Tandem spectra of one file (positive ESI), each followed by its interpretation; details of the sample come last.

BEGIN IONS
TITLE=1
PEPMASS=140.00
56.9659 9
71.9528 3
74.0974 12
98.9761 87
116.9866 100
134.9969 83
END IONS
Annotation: Reads as inorganic or metal-containing ion. Confidence 0.80. Retention 11.8 min.

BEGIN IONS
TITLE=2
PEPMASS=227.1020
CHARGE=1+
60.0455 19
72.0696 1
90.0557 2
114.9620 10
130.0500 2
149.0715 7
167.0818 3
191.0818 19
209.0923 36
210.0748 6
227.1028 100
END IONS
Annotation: Fragments with one fitting formula: 130.0500 C5H8NO3+. Retention 11.8 min.

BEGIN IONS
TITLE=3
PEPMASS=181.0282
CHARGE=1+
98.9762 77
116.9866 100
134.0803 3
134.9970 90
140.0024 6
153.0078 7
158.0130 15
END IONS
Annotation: Likely calcium adduct ion: CaC6H9N2O2+. Confidence 0.89. Retention 11.8 min.

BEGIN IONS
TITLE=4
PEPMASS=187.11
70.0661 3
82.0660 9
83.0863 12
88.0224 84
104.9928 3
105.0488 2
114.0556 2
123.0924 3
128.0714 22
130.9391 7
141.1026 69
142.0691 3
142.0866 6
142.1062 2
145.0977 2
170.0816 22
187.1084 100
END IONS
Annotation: Fragments with one fitting formula: 128.0714 C6H10NO2+, 83.0863 C6H11+, 82.0660 C5H8N+. Retention 11.6 min.

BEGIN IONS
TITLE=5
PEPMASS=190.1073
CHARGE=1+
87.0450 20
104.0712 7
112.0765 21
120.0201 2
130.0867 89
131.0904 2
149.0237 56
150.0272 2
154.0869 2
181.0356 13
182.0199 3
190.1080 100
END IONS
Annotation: Fragments with one fitting formula: 130.0867 C6H12NO2+, 112.0765 C6H10NO+, 104.0712 C4H10NO2+, 87.0450 C4H7O2+. Retention 11.8 min.

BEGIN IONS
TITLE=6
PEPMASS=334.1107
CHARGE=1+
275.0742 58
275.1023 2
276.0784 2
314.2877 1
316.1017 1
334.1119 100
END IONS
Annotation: No confident match or formula. Retention 11.6 min.

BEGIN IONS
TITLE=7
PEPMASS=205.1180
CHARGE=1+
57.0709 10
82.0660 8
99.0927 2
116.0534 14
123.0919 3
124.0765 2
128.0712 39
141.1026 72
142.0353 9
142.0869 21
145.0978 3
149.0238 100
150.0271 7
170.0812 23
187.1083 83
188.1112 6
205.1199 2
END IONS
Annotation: Fragments with one fitting formula: 142.0869 C7H12NO2+, 141.1026 C7H13N2O+, 128.0712 C6H10NO2+, 82.0660 C5H8N+. Retention 11.6 min.

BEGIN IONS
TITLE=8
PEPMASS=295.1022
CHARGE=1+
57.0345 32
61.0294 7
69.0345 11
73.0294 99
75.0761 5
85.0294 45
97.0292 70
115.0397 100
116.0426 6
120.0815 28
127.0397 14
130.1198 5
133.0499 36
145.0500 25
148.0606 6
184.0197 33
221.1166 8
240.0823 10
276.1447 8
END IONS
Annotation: Fragments with one fitting formula: 127.0397 C6H7O3+, 115.0397 C5H7O3+, 97.0292 C5H5O2+, 85.0294 C4H5O2+, 73.0294 C3H5O2+, 69.0345 C4H5O+, 61.0294 C2H5O2+. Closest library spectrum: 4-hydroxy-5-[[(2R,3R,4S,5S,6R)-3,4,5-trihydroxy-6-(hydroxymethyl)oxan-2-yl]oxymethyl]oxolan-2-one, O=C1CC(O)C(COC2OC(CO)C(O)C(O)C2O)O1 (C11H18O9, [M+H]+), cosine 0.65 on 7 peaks; too weak to name it. Retention 11.9 min.

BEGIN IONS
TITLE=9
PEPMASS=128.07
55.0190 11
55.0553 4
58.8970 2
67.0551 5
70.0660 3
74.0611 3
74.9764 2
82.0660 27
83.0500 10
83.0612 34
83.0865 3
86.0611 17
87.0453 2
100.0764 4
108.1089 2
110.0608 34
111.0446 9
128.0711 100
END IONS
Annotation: Fragments with one fitting formula: 111.0446 C6H7O2+, 110.0608 C6H8NO+, 100.0764 C5H10NO+, 86.0611 C4H8NO+, 83.0612 C4H7N2+, 83.0500 C5H7O+, 82.0660 C5H8N+, 74.0611 C3H8NO+, 70.0660 C4H8N+, 67.0551 C5H7+. Retention 11.5 min.

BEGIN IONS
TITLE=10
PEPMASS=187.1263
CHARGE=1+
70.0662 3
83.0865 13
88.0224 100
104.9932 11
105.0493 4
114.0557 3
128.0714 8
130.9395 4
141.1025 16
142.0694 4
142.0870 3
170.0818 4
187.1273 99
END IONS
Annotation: Fragments with one fitting formula: 83.0865 C6H11+. Retention 11.8 min.

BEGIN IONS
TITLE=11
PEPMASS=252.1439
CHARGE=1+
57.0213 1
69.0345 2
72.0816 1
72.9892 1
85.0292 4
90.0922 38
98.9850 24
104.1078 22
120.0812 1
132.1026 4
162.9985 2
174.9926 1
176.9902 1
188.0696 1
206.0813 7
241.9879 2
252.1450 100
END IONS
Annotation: Fragments with one fitting formula: 132.1026 C6H14NO2+, 104.1078 C5H14NO+, 90.0922 C4H12NO+, 69.0345 C4H5O+. Commonly read as 104.1078 (choline), though other structures fit. Retention 11.5 min.

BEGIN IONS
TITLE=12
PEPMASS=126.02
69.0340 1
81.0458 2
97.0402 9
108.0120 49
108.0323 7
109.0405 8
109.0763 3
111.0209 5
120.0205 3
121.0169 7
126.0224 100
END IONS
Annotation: Unknown. Retention 11.5 min.

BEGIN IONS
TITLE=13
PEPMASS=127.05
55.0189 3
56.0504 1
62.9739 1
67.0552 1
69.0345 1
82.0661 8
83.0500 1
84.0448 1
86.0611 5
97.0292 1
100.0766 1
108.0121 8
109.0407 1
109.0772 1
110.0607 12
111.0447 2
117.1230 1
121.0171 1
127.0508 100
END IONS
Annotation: Fragments with one fitting formula: 109.0407 C5H5N2O+, 97.0292 C5H5O2+, 84.0448 C4H6NO+, 83.0500 C5H7O+, 69.0345 C4H5O+, 56.0504 C3H6N+. Retention 11.6 min.

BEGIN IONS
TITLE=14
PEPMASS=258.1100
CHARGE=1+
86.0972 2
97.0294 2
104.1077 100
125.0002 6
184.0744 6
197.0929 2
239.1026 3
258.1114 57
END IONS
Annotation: Fragments with one fitting formula: 104.1077 C5H14NO+. Commonly read as 104.1077 (choline), though other structures fit. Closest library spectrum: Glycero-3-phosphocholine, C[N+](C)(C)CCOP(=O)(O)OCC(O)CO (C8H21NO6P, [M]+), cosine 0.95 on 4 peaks; too weak to name it. Retention 11.5 min.

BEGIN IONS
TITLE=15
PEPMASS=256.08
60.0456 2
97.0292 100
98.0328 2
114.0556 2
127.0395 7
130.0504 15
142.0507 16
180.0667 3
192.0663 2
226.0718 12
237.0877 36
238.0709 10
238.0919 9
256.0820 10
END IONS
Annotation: Fragments with one fitting formula: 142.0507 C6H8NO3+, 130.0504 C5H8NO3+, 127.0395 C6H7O3+, 97.0292 C5H5O2+. Retention 11.5 min.

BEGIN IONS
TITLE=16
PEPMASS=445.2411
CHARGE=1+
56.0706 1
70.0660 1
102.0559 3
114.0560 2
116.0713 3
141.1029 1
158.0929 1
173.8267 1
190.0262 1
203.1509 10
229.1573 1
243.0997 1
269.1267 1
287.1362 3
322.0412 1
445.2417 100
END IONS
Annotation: Fragments with one fitting formula: 158.0929 C6H12N3O2+, 141.1029 C7H13N2O+, 116.0713 C5H10NO2+, 114.0560 C5H8NO2+, 102.0559 C4H8NO2+, 70.0660 C4H8N+. Retention 11.7 min.

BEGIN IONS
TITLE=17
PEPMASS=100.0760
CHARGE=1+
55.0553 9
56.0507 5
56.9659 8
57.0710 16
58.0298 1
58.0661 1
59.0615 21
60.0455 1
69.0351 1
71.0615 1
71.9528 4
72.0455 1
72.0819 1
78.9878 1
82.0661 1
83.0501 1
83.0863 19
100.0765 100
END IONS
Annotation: Fragments with one fitting formula: 83.0501 C5H7O+, 82.0661 C5H8N+, 58.0661 C3H8N+. Retention 11.6 min.

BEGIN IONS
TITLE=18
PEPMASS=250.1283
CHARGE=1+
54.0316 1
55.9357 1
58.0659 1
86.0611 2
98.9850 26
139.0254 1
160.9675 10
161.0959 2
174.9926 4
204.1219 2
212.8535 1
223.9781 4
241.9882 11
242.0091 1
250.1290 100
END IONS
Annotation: Reads as inorganic or metal-containing ion. Confidence 0.80. Retention 11.8 min.

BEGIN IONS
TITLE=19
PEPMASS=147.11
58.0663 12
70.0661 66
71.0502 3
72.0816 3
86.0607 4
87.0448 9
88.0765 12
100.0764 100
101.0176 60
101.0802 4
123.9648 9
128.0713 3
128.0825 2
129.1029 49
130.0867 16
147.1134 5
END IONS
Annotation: Unknown. Retention 11.8 min.

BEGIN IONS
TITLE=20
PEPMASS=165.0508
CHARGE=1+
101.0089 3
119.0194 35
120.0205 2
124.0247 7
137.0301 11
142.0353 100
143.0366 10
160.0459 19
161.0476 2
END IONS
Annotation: Likely magnesium adduct ion: MgC6H9N2O2+. Confidence 0.94. Retention 11.9 min.

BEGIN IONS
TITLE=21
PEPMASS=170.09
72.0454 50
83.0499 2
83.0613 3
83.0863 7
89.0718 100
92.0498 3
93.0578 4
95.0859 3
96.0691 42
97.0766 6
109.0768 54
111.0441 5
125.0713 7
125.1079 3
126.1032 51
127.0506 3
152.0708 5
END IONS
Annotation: Fragments with one fitting formula: 89.0718 C3H9N2O+, 72.0454 C3H6NO+. Retention 11.5 min.

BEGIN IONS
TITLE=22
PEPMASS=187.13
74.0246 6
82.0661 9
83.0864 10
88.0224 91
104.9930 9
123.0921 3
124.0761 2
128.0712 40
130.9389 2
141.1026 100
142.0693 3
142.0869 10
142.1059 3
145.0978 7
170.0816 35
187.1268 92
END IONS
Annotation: Not annotated. Retention 11.7 min.

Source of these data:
Organism: Burkholderia_sp
MS platform: Q Exactive
Study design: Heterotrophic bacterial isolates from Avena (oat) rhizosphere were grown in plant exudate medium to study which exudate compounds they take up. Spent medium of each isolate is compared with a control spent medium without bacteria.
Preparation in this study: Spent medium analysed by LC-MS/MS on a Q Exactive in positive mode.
Material: spent medium
Treatment: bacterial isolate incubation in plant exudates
Method: Q Exactive, positive mode, LC-MS/MS
Strain: URHA0054
Project: Avena isolates exudates uptake
Tags: Avena, isolates, exudates, uptake
